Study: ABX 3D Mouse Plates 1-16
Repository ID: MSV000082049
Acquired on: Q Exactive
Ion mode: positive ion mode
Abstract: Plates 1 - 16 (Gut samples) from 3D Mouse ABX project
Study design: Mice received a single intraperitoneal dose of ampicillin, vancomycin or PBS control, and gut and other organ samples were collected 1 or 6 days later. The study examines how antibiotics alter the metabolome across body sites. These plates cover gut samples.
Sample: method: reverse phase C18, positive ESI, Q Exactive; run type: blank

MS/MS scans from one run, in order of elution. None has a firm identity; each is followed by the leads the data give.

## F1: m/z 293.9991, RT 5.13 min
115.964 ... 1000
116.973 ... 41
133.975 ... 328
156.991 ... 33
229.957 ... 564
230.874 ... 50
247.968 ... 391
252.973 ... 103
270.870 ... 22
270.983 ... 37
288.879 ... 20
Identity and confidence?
Reads as inorganic or metal-containing ion. Confidence 0.80.

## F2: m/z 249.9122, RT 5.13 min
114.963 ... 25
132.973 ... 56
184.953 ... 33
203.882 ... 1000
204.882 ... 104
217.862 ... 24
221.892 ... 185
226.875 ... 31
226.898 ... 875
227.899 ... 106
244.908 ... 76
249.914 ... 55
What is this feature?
Reads as inorganic or metal-containing ion. Confidence 0.80.

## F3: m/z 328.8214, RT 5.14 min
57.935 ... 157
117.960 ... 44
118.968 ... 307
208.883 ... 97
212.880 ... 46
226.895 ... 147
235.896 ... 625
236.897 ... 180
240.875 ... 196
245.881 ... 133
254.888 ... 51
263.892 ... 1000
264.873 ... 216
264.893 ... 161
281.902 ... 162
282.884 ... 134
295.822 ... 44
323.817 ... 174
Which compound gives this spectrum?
Reads as inorganic or metal-containing ion. Confidence 0.65.

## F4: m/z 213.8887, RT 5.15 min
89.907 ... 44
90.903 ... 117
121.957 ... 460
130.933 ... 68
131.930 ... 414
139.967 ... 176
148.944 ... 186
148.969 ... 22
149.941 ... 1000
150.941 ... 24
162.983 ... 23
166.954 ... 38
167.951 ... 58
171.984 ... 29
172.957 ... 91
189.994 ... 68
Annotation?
Reads as inorganic or metal-containing ion. Confidence 0.80.

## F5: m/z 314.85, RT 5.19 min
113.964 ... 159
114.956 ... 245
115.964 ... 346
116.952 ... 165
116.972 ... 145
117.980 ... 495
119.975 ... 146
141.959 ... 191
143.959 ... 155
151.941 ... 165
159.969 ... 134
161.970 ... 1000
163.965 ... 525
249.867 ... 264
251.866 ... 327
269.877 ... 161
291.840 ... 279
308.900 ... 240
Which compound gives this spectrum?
Reads as inorganic or metal-containing ion. Confidence 0.65.

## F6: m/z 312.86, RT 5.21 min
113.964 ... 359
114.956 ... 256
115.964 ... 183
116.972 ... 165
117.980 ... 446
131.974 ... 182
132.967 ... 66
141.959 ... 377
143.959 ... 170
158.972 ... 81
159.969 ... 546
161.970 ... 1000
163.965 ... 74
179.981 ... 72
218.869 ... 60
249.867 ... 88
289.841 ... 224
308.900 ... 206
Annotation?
Reads as inorganic or metal-containing ion. Confidence 0.80.

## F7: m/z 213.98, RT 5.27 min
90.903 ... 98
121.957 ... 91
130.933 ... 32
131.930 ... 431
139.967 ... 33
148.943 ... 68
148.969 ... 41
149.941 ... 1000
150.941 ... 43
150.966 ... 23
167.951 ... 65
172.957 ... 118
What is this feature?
Reads as inorganic or metal-containing ion. Confidence 0.80.

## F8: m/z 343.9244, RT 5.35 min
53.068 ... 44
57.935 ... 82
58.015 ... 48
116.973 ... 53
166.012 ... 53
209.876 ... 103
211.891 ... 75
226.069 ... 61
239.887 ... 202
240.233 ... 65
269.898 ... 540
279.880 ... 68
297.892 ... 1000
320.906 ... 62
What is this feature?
Reads as inorganic or metal-containing ion. Confidence 0.80.

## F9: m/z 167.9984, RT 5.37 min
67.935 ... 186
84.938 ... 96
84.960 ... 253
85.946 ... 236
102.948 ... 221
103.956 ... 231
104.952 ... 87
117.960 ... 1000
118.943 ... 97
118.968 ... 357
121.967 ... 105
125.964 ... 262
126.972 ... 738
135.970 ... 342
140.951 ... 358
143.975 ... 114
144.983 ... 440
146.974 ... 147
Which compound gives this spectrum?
Reads as inorganic or metal-containing ion. Confidence 0.80.

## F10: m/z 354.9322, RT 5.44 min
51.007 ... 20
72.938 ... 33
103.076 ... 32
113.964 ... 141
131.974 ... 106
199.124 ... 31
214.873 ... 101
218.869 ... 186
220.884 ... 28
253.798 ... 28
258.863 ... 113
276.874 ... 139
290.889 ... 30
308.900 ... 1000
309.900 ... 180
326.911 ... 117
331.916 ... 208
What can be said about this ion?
Reads as inorganic or metal-containing ion. Confidence 0.80.

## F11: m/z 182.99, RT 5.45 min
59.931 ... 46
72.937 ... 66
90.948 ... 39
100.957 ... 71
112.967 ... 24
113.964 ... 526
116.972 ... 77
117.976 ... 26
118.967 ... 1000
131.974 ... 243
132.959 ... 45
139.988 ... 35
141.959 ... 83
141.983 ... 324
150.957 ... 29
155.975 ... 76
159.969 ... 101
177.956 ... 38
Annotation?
Reads as inorganic or metal-containing ion. Confidence 0.80.

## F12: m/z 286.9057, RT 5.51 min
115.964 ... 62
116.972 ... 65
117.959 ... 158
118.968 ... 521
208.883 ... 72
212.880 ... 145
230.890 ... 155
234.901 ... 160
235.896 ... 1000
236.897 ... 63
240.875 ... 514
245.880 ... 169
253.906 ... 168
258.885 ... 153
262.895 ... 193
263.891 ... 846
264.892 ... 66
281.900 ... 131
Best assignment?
Reads as inorganic or metal-containing ion. Confidence 0.80.

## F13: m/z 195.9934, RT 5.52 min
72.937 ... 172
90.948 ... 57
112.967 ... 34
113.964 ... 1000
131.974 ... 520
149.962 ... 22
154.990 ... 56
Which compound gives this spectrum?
Reads as inorganic or metal-containing ion. Confidence 0.80.

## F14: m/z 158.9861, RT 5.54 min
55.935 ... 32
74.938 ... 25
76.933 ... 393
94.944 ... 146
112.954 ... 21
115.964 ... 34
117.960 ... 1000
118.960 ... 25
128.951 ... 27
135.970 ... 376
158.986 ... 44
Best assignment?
Reads as inorganic or metal-containing ion. Confidence 0.80.

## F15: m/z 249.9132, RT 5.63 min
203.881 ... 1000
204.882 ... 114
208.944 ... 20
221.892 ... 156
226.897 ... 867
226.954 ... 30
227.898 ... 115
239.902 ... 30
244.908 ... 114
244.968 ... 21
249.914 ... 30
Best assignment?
Reads as inorganic or metal-containing ion. Confidence 0.80.

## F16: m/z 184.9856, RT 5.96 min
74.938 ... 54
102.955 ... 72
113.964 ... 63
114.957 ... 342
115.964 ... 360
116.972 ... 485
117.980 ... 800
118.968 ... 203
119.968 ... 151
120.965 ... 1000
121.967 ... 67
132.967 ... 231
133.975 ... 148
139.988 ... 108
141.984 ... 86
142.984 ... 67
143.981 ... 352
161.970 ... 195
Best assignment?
Reads as inorganic or metal-containing ion. Confidence 0.80.

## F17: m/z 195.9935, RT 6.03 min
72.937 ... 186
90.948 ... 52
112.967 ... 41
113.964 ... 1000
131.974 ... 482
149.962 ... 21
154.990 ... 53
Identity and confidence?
Reads as inorganic or metal-containing ion. Confidence 0.80.

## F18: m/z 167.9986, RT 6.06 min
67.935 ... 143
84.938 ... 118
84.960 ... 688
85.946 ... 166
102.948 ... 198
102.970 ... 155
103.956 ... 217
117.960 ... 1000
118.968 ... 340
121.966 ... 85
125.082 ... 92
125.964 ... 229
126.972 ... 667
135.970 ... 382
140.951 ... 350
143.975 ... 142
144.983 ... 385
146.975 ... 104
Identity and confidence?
Reads as inorganic or metal-containing ion. Confidence 0.80.

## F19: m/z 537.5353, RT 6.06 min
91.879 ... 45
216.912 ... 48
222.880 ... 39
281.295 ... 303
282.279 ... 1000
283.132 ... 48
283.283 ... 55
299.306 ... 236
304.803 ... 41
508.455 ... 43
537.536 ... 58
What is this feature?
No confident formula. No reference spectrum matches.

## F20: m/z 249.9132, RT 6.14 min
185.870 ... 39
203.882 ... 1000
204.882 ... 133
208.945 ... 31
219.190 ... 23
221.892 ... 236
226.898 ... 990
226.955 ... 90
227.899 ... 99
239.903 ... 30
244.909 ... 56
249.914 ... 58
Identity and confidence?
Reads as inorganic or metal-containing ion. Confidence 0.80.

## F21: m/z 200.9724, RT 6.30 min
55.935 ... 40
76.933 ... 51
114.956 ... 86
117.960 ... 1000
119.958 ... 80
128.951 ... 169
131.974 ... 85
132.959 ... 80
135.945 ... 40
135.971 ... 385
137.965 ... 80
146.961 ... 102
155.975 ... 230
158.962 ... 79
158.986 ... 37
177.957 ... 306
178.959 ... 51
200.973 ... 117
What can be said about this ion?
Reads as inorganic or metal-containing ion. Confidence 0.80.

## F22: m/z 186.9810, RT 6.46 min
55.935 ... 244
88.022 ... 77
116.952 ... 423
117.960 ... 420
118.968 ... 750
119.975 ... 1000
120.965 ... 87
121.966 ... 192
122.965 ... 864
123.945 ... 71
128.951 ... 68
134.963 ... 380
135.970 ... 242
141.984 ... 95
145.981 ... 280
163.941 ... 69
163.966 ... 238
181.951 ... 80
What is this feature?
Reads as inorganic or metal-containing ion. Confidence 0.80.

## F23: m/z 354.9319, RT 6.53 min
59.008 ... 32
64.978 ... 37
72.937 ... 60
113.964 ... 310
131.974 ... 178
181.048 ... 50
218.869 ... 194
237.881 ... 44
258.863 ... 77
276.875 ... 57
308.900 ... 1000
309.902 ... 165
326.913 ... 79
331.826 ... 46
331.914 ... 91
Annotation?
Reads as inorganic or metal-containing ion. Confidence 0.80.

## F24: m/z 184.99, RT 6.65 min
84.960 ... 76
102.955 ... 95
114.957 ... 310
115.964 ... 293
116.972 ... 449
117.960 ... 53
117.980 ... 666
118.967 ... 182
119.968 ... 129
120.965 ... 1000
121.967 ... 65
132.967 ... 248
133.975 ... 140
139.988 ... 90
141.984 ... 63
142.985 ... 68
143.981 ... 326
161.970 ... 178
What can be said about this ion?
Reads as inorganic or metal-containing ion. Confidence 0.80.

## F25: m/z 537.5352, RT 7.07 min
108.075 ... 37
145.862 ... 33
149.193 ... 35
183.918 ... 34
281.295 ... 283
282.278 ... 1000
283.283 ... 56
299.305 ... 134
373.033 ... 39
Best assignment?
No confident formula. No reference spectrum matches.
